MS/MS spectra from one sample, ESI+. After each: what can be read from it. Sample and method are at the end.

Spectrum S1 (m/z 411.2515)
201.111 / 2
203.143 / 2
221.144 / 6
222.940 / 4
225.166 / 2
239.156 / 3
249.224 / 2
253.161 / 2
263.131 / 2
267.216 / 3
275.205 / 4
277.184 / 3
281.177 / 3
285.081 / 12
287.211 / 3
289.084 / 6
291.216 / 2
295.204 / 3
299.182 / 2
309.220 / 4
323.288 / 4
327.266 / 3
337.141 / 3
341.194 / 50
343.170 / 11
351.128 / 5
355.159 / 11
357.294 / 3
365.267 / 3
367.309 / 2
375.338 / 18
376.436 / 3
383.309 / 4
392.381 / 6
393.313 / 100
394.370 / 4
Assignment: Ion formula C26H35O4+; adduct and structure open. A better scan would help confirm this. Much of the strong signal is not assigned to this ion. Eluted at 12.0 min.

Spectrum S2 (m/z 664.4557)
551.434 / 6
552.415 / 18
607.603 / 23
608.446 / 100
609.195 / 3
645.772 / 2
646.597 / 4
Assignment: Ion formula probably C42H64O4P+. What was isolated is the M+1 isotope of that ion. Eluted at 11.9 min.

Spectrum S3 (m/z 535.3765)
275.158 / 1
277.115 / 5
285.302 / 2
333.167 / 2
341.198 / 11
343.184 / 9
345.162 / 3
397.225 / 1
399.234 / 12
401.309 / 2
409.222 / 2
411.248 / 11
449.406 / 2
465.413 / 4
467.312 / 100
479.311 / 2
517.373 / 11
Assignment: Ion formula probably C35H51O4+. A better scan would help confirm this. Eluted at 12.2 min.

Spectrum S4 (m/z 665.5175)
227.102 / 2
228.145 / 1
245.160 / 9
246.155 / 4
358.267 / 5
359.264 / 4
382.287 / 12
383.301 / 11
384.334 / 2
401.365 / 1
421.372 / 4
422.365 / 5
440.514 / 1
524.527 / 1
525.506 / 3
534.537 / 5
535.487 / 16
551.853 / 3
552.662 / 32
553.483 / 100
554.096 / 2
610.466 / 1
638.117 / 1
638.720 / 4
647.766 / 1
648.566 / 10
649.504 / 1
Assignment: C37H69N4O6+; most likely C37H68N4O6 as [M+H]+. No structure assigned. Class: Peptidomimetics. A better scan would help confirm this. (p = 0.84). Eluted at 11.7 min.
Fragment ions: 245.160 C10H21N4O3+; 358.267 C18H36N3O4+; 359.264 C17H35N4O4+; 383.301 C20H39N4O3+

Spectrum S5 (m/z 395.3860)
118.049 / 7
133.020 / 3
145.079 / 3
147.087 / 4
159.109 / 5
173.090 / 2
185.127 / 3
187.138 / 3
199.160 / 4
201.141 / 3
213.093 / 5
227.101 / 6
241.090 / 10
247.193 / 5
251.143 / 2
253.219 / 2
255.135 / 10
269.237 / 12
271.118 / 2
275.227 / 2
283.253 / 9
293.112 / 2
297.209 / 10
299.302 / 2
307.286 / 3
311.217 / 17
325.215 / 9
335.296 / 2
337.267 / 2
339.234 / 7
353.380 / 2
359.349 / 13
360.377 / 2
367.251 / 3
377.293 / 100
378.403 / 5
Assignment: Ion formula probably C26H51O2+. Another ion of the same compound would help confirm this. Much of the strong signal is not assigned to this ion. Eluted at 12.4 min.

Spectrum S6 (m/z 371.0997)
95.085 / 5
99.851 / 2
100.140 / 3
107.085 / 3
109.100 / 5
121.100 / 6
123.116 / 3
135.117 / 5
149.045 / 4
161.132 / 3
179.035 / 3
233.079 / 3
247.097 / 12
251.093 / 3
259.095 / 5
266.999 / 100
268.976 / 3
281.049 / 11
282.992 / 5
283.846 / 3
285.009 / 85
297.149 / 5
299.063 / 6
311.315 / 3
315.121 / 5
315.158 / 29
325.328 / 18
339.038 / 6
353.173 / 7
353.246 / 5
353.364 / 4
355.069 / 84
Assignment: Fragments with one fitting formula: 121.100 C9H13+, 109.100 C8H13+, 95.085 C7H11+. Eluted at 11.6 min.

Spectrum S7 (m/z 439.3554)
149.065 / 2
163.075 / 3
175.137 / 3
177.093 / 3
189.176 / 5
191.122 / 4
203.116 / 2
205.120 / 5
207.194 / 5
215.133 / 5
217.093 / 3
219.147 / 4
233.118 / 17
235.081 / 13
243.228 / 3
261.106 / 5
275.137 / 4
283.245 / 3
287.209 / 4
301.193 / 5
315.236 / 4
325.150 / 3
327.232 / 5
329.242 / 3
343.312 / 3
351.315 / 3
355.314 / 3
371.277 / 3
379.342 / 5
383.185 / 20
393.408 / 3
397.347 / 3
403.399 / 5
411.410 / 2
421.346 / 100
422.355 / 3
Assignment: Ion formula probably C30H47O2+. (p = 0.86). Eluted at 11.8 min.
Fragment ions: 327.232 C22H31O2+; 421.346 C30H45O+ (loss of H2O)

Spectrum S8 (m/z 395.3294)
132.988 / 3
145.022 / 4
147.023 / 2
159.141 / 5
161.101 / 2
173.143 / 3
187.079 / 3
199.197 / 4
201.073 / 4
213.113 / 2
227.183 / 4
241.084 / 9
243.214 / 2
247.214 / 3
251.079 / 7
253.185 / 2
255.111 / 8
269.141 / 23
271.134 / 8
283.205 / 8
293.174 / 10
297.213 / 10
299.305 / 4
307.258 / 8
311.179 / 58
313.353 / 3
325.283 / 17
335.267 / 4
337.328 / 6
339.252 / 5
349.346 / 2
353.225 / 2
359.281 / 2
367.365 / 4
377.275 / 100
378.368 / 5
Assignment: Ion formula C28H43O+; adduct and structure open. A better scan would help confirm this. Much of the strong signal is not assigned to this ion. Eluted at 12.2 min.

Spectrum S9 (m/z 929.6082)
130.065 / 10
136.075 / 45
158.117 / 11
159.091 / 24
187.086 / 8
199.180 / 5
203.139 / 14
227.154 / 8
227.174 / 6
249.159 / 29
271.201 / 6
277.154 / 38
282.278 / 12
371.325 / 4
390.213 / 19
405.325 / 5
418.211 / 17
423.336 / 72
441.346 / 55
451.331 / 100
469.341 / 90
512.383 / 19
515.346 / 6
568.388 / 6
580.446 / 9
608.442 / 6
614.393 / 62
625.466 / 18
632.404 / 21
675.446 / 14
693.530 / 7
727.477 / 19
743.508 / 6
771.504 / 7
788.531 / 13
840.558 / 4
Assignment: Fragments with one fitting formula: 159.091 C10H11N2+, 158.117 C8H16NO2+, 136.075 C8H10NO+, 130.065 C9H8N+. Often a marker: 159.091 (tryptophan immonium), 136.075 (tyrosine immonium); isomers are possible. Eluted at 11.7 min.

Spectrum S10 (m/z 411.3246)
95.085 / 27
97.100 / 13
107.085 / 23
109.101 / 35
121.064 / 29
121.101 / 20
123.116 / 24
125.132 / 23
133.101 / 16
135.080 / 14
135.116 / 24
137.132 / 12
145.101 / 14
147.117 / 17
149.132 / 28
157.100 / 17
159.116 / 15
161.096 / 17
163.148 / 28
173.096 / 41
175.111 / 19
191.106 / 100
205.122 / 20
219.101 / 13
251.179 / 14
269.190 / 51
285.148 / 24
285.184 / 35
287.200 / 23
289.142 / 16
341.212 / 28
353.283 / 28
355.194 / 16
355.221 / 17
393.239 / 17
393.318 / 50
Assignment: Fragments with one fitting formula: 163.148 C12H19+, 159.116 C12H15+, 157.100 C12H13+, 149.132 C11H17+, 147.117 C11H15+, 145.101 C11H13+, 137.132 C10H17+, 135.116 C10H15+, 135.080 C9H11O+, 133.101 C10H13+, 125.132 C9H17+, 123.116 C9H15+, 121.101 C9H13+, 121.064 C8H9O+, 109.101 C8H13+, 107.085 C8H11+, 97.100 C7H13+, 95.085 C7H11+. Eluted at 11.6 min.

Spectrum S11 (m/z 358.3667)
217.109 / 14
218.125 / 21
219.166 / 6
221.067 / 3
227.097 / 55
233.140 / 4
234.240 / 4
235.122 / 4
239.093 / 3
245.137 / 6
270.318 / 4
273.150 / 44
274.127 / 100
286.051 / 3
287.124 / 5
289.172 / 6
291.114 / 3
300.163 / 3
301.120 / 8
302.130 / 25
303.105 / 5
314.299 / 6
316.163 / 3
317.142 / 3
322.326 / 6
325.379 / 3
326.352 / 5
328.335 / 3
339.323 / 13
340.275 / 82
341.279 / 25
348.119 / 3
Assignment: Ion formula probably C22H48NO2+. Eluted at 11.8 min.

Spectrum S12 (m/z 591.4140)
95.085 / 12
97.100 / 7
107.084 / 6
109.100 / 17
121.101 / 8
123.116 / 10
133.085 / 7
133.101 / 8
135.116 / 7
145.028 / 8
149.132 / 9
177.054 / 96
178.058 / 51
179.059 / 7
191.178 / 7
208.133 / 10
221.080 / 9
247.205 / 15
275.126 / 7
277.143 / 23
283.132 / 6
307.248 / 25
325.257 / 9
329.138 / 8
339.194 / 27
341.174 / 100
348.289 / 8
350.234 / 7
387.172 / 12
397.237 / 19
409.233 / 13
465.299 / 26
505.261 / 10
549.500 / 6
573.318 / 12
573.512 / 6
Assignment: Fragments with one fitting formula: 149.132 C11H17+, 135.116 C10H15+, 133.101 C10H13+, 123.116 C9H15+, 121.101 C9H13+, 109.100 C8H13+, 107.084 C8H11+, 97.100 C7H13+, 95.085 C7H11+. Eluted at 11.4 min.

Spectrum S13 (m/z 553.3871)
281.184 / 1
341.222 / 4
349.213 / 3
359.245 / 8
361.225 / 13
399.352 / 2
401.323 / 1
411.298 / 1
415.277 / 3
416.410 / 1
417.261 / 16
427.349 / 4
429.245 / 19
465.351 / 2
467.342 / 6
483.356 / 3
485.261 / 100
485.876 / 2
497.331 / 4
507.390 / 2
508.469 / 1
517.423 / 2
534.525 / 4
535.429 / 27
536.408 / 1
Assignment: Ion formula C35H53O5+; adduct and structure open. A better scan would help confirm this. Much of the strong signal is not assigned to this ion. Eluted at 11.3 min.

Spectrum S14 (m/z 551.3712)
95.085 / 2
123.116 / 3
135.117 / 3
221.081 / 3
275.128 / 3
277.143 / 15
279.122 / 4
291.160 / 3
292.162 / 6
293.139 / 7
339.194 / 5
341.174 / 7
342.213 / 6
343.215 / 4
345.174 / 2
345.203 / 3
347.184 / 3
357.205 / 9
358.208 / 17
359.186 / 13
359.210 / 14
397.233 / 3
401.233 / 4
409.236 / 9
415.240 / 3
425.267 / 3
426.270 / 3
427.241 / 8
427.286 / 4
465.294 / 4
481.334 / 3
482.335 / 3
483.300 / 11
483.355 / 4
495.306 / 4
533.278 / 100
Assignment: Ion formula probably C35H51O5+. Another ion of the same compound would help confirm this. Much of the strong signal is not assigned to this ion. Eluted at 12.3 min.

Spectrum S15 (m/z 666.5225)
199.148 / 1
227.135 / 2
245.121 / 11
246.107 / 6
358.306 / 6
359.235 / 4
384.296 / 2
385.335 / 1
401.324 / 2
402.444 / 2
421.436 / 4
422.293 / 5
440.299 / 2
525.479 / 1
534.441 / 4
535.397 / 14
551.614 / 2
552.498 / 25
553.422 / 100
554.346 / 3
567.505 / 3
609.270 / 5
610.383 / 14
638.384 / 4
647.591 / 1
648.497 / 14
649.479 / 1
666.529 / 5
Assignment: Ion formula probably C37H69N4O6+. What was isolated is the M+1 isotope of that ion. (p = 0.60). Eluted at 11.9 min.

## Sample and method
Source given for the study: soil microbial community
Acquired on: LTQ Orbitrap Velos Pro
Method: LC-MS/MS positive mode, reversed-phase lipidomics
Material: arid grassland soil
Treatment: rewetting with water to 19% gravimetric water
Time: 20 min after wet-up
Dataset: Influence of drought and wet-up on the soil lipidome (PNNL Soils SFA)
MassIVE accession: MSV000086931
